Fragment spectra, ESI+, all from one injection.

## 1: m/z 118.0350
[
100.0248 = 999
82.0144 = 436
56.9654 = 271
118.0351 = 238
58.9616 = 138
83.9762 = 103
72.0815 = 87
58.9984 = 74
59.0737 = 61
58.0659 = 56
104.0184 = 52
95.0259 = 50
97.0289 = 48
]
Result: Precursor loses H2O to 100.0248, 2 H2O to 82.0144, C3H9N to 58.9616. It comes off at 2.9 min.

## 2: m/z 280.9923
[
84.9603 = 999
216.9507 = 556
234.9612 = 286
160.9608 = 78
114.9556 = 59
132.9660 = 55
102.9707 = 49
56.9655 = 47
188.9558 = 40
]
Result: Likely inorganic or metal-containing ion. (p = 0.80). It comes off at 2.9 min.

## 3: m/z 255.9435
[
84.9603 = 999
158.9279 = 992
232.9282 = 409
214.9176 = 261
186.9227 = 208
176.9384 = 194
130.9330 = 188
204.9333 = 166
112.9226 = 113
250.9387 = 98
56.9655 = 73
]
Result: Likely inorganic or metal-containing ion. (p = 0.80). It comes off at 3.0 min.

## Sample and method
Source: Arabidopsis thaliana
Instrument: Q Exactive
Preparation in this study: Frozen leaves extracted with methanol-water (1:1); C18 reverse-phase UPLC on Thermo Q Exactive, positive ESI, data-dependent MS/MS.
Extract: methanol-water (1:1)
Genotype: sulfotransferase 2a mutant
Material: leaves
Method: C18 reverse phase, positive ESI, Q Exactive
Time: 3 h after wounding
Treatment: wounding
Setting: ambient light
Study: Athaliana WT mutant 0-6h positive mode
